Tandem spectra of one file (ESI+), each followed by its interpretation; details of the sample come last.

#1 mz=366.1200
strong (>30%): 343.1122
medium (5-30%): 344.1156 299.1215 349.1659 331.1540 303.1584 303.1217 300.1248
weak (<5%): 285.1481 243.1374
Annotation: Reads as metal adduct ion. Estimated probability 0.52. Retention 5.5 min.

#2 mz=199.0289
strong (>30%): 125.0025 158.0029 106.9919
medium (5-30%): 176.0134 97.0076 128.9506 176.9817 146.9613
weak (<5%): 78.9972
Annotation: Reads as inorganic or metal-containing ion. This scan alone may not settle the call. Estimated probability 0.78. Retention 5.6 min.

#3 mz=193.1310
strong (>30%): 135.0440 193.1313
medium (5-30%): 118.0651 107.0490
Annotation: Tentative composition C9H18N2NaO+. This ion alone may not settle the call. Some main peaks are unassigned, so the spectrum may be mixed. Retention 5.6 min.

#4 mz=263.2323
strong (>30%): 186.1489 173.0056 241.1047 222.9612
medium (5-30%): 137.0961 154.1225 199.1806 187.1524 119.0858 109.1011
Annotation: No confident match or formula. Retention 5.6 min.

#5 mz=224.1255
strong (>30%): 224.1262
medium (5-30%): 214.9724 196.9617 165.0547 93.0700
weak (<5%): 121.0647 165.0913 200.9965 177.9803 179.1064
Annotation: Composition C10H19NNaO3+; not identified further. This ion alone may not settle the call. Retention 5.6 min.

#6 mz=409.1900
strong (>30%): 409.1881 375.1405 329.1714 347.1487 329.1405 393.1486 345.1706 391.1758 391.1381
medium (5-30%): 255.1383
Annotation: No confident match or formula. Retention 5.6 min.

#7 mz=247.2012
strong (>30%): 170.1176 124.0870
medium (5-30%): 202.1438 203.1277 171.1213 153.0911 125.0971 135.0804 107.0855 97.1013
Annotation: Tentative composition C12H27N2O3+. This ion alone may not settle the call. Estimated probability 0.51. Retention 5.6 min.
Assigned peaks: m/z 97.1013 C7H13+ | m/z 107.0855 C8H11+ | m/z 125.0971 C8H13O+ | m/z 135.0804 C9H11O+ | m/z 170.1176 C9H16NO2+ | m/z 202.1438 C10H20NO3+

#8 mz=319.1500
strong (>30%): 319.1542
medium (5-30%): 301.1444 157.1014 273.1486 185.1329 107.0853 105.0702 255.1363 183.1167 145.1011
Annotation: By mass alone: 157.1014 C12H13+, 145.1011 C11H13+, 107.0853 C8H11+, 105.0702 C8H9+. Retention 5.6 min.

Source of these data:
Source given for the study: environmental samples
Instrument: Q Exactive
Preparation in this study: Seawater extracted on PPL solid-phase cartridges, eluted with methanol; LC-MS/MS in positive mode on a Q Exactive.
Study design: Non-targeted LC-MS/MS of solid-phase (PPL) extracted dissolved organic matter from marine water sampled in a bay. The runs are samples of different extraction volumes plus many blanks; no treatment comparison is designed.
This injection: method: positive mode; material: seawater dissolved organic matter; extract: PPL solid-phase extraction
Title: Marine DOM Hawaii K-Bay Survey
